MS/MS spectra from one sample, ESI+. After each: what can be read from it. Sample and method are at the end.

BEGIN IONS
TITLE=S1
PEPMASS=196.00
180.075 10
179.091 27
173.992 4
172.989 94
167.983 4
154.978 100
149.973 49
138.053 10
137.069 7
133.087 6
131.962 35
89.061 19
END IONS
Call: Reads as inorganic or metal-containing ion. Confidence 0.80. tR 1271 s.

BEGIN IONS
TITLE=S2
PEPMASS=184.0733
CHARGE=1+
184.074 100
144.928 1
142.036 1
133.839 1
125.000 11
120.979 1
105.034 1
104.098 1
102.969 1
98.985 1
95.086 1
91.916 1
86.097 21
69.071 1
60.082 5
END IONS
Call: By mass alone: 86.097 C5H12N+. No formula scored well. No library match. tR 1281 s.

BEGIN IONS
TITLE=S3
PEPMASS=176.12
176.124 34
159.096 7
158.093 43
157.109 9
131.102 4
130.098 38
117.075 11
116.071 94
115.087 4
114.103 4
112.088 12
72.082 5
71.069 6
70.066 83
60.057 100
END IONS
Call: By mass alone: 72.082 C4H10N+, 70.066 C4H8N+. No formula scored well. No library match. tR 1281 s.

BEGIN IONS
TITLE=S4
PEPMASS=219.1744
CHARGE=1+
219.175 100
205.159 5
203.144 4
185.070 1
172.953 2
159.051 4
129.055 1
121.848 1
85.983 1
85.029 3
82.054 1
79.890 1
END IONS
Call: No formula scored well. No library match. tR 1287 s.

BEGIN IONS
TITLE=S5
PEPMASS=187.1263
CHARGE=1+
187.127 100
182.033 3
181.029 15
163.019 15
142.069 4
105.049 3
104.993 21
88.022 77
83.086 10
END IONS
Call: By mass alone: 83.086 C6H11+. No formula scored well. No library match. tR 1308 s.

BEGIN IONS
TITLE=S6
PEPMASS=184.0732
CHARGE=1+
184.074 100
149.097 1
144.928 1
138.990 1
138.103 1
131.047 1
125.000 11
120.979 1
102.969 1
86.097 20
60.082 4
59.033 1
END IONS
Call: By mass alone: 86.097 C5H12N+, 60.082 C3H10N+. No formula scored well. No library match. tR 1312 s.

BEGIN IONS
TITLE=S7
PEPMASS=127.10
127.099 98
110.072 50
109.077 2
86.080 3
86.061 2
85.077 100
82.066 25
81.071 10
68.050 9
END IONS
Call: By mass alone: 85.077 C4H9N2+, 82.066 C5H8N+, 81.071 C6H9+, 68.050 C4H6N+. No formula scored well. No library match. tR 1322 s.

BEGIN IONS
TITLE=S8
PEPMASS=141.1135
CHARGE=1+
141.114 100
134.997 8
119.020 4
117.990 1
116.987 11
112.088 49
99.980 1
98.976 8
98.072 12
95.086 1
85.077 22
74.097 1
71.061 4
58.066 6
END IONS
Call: By mass alone: 85.077 C4H9N2+, 71.061 C3H7N2+. No formula scored well. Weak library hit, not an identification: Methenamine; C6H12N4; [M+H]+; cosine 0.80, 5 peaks. tR 1328 s.

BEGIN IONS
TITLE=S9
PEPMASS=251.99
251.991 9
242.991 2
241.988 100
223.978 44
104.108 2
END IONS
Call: Reads as inorganic or metal-containing ion. Confidence 0.80. tR 1336 s.

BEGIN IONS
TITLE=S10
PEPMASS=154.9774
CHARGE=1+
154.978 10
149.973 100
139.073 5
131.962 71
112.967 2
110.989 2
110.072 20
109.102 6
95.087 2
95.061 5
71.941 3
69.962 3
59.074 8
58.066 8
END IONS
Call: No formula scored well. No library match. tR 1351 s.

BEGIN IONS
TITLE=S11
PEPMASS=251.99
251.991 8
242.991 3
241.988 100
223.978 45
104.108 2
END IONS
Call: Reads as inorganic or metal-containing ion. Confidence 0.80. tR 1365 s.

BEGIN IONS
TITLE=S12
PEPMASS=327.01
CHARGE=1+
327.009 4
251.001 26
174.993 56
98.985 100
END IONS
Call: No formula scored well. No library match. tR 1390 s.

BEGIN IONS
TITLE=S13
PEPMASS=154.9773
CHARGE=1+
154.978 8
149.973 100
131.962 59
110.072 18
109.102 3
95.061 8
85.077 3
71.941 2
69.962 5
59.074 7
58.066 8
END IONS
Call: No formula scored well. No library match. tR 1405 s.

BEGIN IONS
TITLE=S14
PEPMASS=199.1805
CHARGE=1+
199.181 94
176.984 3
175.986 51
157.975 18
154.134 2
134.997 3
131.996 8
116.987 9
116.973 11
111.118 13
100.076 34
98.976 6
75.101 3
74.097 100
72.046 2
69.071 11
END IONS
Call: By mass alone: 111.118 C8H15+, 100.076 C5H10NO+, 74.097 C4H12N+, 69.071 C5H9+. No formula scored well. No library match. tR 1412 s.

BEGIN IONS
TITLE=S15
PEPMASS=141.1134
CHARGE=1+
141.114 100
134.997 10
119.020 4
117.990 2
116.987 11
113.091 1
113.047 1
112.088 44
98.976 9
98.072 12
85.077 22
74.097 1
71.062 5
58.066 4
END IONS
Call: By mass alone: 85.077 C4H9N2+, 58.066 C3H8N+. No formula scored well. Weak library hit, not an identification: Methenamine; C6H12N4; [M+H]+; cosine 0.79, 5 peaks. tR 1435 s.

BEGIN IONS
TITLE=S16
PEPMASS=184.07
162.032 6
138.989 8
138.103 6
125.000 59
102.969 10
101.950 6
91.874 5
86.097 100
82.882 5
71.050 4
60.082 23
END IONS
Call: By mass alone: 60.082 C3H10N+. No formula scored well. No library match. tR 1452 s.

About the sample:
Organism: Avena barbata
Mass spectrometer: Q Exactive
Preparation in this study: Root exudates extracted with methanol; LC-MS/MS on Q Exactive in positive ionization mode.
Material: root exudate
Setting: hydroponic culture
Extract: methanol
Time: 9 weeks
Method: positive mode, MS/MS, Q Exactive
Dataset: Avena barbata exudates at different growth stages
